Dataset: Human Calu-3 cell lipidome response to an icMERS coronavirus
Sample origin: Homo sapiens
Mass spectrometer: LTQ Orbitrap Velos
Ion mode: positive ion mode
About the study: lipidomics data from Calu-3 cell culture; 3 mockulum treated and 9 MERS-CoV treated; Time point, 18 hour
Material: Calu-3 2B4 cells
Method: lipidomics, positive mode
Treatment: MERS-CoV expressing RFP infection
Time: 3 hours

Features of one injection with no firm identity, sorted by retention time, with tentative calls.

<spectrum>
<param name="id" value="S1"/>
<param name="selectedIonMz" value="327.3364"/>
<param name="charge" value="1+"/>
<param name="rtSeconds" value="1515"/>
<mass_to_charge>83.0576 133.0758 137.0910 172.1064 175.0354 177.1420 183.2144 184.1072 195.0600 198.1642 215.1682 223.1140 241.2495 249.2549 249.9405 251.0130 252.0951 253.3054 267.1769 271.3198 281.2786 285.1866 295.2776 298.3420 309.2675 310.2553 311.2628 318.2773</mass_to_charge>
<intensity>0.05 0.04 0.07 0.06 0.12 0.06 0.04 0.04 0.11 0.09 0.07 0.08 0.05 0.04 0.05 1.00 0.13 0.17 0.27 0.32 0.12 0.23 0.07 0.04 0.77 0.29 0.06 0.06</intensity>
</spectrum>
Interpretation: Ion formula C20H43N2O+; adduct and structure open. This scan alone may not settle the call.

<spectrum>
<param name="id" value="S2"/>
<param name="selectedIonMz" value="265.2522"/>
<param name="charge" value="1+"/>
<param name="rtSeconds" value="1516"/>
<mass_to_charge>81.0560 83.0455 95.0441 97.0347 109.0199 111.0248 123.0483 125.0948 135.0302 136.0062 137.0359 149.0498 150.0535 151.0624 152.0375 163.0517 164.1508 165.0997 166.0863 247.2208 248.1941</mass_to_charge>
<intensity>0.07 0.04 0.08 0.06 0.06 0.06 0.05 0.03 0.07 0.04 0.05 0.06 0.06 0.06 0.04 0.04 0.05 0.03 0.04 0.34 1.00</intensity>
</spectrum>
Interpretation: Ion formula C18H33O+; adduct and structure open. This scan alone may not settle the call. Much of the strong signal is not assigned to this ion.

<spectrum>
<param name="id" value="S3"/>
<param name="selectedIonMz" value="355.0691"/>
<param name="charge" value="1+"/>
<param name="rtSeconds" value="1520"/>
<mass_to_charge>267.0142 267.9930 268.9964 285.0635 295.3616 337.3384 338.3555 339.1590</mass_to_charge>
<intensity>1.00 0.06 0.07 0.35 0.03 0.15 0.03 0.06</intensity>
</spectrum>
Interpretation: Reads as siloxane background ion. This scan alone may not settle the call. Confidence 0.93.

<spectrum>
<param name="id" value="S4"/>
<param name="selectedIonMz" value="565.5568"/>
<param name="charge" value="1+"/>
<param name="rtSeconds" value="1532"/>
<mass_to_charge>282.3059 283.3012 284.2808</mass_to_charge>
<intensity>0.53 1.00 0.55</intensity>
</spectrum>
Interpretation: Best ion formula, uncertain: C36H71N2O2+. What was isolated is the M+2 isotope of that ion.

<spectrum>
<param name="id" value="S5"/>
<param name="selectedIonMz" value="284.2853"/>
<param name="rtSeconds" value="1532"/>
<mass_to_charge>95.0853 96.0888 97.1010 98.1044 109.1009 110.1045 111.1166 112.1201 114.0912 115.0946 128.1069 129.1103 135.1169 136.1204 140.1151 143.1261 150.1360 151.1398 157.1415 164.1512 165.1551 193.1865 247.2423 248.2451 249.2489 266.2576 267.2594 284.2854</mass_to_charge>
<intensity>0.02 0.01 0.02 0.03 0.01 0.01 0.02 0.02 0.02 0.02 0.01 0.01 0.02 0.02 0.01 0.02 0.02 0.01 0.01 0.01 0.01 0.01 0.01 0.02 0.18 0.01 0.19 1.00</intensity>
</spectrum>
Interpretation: Precursor loses NH3 to 267.2594, H2O + NH3 to 249.2489. No confident formula. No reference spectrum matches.

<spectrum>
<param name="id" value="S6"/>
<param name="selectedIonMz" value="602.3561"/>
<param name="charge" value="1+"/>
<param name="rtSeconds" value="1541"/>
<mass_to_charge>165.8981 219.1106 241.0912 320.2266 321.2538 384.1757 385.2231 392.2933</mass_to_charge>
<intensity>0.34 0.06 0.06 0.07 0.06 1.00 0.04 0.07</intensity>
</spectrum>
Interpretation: Ion formula C34H49N3NaO5+; adduct and structure open. This scan alone may not settle the call.

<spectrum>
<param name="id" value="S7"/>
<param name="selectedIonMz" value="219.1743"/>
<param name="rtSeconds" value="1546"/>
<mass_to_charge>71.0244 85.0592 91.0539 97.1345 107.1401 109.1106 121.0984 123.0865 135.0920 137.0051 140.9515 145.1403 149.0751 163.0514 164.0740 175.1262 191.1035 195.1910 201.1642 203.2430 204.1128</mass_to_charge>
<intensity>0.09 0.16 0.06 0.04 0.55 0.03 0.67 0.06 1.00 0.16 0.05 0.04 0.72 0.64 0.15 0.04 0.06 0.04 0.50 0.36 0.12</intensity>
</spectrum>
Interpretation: Best ion formula, uncertain: C15H23O+. Much of the strong signal is not assigned to this ion.

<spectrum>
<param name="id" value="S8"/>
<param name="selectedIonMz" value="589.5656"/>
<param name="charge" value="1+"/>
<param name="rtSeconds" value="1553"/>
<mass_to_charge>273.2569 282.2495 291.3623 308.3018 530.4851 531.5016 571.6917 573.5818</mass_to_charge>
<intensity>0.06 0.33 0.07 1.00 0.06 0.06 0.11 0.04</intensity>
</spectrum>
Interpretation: Best ion formula, uncertain: C38H73N2O2+. Much of the strong signal is not assigned to this ion.

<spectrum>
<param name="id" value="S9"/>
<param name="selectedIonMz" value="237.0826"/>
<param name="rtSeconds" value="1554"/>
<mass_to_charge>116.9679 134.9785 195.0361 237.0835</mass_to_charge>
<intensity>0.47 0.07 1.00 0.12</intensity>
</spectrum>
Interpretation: Reads as calcium adduct ion (CaC8H21O3S+). Confidence 0.93.

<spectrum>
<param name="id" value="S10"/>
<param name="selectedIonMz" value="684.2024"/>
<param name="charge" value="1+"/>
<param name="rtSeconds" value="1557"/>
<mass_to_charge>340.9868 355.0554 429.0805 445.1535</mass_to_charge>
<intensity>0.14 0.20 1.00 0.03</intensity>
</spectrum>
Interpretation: Reads as siloxane background ion. This scan alone may not settle the call. Confidence 0.93.

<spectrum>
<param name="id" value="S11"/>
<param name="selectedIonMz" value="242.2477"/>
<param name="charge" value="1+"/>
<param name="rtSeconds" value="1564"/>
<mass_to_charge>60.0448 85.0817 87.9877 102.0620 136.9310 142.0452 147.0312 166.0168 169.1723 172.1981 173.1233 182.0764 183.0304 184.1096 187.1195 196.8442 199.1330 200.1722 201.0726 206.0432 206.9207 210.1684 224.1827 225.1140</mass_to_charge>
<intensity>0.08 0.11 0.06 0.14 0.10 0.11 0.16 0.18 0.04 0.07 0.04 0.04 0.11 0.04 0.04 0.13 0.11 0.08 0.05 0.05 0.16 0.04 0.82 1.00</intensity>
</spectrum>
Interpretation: Best ion formula, uncertain: C15H32NO+. This scan alone may not settle the call.

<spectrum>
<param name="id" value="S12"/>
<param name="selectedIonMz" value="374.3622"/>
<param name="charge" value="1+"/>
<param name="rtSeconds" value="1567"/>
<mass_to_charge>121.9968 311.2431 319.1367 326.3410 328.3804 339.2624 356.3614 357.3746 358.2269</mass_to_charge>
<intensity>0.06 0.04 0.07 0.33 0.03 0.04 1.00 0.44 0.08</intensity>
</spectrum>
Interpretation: Best ion formula, uncertain: C22H48NO3+. This scan alone may not settle the call.

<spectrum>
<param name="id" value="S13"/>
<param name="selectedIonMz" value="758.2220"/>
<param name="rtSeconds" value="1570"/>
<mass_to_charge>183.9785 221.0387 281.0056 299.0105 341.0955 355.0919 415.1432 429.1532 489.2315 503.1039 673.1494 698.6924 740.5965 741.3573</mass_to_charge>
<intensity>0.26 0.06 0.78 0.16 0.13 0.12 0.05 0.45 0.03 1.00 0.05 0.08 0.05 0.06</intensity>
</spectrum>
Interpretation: Reads as siloxane background ion. This scan alone may not settle the call. Confidence 0.93.

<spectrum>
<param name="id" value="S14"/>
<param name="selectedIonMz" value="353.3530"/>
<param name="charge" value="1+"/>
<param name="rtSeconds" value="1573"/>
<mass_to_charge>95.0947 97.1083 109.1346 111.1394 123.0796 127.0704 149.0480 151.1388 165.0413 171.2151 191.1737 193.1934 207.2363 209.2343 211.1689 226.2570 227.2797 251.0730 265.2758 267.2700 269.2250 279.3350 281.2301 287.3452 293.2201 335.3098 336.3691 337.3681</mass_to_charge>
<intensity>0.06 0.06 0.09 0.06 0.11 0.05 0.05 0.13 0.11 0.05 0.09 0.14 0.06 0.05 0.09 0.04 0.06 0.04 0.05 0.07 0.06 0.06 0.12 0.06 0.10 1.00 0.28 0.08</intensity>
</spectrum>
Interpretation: Best ion formula, uncertain: C22H45N2O+. This scan alone may not settle the call. Much of the strong signal is not assigned to this ion.

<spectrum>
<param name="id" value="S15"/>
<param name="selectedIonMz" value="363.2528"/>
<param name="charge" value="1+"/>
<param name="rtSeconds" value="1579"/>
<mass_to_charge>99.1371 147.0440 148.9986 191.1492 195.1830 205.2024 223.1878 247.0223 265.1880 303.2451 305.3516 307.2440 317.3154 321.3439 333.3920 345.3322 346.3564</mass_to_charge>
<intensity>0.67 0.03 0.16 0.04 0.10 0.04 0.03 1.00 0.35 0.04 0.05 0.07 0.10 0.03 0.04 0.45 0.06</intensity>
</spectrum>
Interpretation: Ion formula C22H35O4+; adduct and structure open. This scan alone may not settle the call. Much of the strong signal is not assigned to this ion.

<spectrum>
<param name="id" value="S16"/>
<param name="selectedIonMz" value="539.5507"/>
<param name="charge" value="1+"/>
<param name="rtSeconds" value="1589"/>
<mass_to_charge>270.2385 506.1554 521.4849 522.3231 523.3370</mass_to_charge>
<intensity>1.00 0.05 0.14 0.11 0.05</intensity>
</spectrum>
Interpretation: Best ion formula, uncertain: C34H71N2O2+. This scan alone may not settle the call. Much of the strong signal is not assigned to this ion.

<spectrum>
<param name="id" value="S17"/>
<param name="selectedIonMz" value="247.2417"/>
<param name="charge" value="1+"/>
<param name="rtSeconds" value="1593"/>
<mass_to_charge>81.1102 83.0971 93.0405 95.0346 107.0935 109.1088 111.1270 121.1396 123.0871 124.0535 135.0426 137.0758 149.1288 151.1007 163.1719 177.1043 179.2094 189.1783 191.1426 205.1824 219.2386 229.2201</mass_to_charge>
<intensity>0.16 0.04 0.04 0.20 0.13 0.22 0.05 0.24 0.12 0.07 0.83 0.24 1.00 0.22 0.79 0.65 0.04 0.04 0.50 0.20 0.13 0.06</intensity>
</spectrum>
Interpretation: Ion formula C18H31+; adduct and structure open. This scan alone may not settle the call. Much of the strong signal is not assigned to this ion.

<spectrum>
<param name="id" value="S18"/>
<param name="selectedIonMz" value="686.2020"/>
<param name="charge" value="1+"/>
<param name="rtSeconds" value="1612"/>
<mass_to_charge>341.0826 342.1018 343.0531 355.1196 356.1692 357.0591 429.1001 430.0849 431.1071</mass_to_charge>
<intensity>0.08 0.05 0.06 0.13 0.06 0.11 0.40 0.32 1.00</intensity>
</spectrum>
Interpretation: Reads as siloxane background ion. This scan alone may not settle the call. Confidence 0.93.

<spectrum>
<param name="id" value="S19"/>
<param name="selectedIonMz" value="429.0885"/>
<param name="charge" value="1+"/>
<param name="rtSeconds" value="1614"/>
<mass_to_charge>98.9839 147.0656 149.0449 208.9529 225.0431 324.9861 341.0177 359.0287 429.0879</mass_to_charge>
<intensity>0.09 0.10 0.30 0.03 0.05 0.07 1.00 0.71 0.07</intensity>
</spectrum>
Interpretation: Reads as siloxane background ion. Confidence 0.95.
